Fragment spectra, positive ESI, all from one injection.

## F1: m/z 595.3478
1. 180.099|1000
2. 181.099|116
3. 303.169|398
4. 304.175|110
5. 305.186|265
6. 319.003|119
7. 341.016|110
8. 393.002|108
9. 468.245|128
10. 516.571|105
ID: Ion formula probably C33H47N4O6+. Likely class: Tetrapyrroles and derivatives. RT 3.8 min.
Peak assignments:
  468.245 C26H34N3O5+
  303.169 C17H23N2O3+
  181.099 C14H13+

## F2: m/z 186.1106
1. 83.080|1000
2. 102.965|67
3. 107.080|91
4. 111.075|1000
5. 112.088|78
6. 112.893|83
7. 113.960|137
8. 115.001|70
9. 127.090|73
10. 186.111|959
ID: Formula: undetermined. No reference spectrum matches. RT 2.5 min.

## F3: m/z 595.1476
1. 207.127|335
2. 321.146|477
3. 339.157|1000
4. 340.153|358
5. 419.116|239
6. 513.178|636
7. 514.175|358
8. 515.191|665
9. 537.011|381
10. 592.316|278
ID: Mass differences fit SO3 to 515.191, C6H8O6 to 419.116. Formula: undetermined. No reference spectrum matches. RT 2.6 min.

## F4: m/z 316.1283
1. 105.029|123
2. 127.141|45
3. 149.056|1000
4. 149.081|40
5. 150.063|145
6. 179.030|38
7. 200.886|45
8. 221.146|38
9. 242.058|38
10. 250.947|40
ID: Ranked ion formulas (unconfirmed): C16H18N3O4+ (55% of fragment height). If right, neutral C16H17N3O4, [M+H]+. Assuming C16H18N3O4+: assigned ions: 149.056 C4H9N2O4+, 105.029 C2H5N2O3+. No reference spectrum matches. RT 1.8 min.

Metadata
Source: Homo sapiens
MS platform: maXis
Clinical group: healthy
Material: urine
Data set: DrugMetabolism
MassIVE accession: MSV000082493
